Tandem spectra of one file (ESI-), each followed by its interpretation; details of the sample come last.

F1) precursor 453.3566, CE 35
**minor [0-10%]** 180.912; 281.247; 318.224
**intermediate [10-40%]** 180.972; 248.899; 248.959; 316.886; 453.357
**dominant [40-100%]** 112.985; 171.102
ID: Best ion formula, uncertain: C27H49O5-. Another ion of the same compound would help confirm this. Much of the strong signal is not assigned to this ion. The spectrum may be mixed. Retention time: 145 s.

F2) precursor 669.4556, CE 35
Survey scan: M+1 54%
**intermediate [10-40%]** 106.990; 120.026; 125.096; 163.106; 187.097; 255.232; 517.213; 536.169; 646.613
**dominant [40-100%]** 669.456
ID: Best ion formula, uncertain: C37H65O10-. A better scan would help confirm this. Retention time: 145 s.

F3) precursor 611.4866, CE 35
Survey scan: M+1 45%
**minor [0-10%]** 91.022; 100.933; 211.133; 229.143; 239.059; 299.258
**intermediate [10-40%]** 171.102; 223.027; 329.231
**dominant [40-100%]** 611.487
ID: Best ion formula, uncertain: C36H67O7-. A better scan would help confirm this. Retention time: 145 s.

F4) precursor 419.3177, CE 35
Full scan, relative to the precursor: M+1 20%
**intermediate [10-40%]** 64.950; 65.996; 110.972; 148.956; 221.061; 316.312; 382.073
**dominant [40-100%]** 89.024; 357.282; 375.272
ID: Best ion formula, uncertain: C24H44NaO4-. Another ion of the same compound would help confirm this. Retention time: 146 s.

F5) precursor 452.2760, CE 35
**intermediate [10-40%]** 79.104; 86.094; 250.921; 395.108; 420.365
**dominant [40-100%]** 255.232 [C16H31O2-]; 452.276 [C21H43NO7P- precursor]
ID: Best ion formula, uncertain: C21H43NO7P-. The spectrum may be mixed. Retention time: 146 s.

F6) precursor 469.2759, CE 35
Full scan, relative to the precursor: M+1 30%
**minor [0-10%]** 99.929; 112.985 [C2F3O2-]; 248.959; 279.060; 292.773; 469.275 [C23H40F3O6- precursor]
**intermediate [10-40%]** 315.061; 333.072; 423.122
**dominant [40-100%]** 425.287 [C22H40F3O4- loss of CO2]
ID: Best ion formula, uncertain: C23H40F3O6-. Another ion of the same compound would help confirm this. Retention time: 146 s.

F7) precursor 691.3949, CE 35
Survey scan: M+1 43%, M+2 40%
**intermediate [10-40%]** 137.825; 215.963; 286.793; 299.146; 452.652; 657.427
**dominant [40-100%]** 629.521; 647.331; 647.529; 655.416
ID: Best ion formula, uncertain: C39H60ClO8-. Another ion of the same compound would help confirm this. Much of the strong signal is not assigned to this ion. Retention time: 147 s.

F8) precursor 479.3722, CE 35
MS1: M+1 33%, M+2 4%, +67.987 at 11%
**minor [0-10%]** 146.161; 171.921; 299.174; 341.775; 362.234; 452.283
**intermediate [10-40%]** 78.958; 479.369 [C29H51O5- precursor]
**dominant [40-100%]** 113.060 [C6H9O2-]
ID: Best ion formula, uncertain: C29H51O5-. Retention time: 148 s.

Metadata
Source: Homo sapiens
Mass spectrometer: Obitrap ID-X Tribrid
Study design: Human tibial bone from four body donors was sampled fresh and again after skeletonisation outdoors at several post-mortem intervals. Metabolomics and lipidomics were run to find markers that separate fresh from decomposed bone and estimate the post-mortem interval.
Material: tibial bone
Clinical group: deceased body donor
Decomposition stage: Skeletonised
Time: 790 days post-mortem
Method: HILIC, negative ESI, metabolomics
Data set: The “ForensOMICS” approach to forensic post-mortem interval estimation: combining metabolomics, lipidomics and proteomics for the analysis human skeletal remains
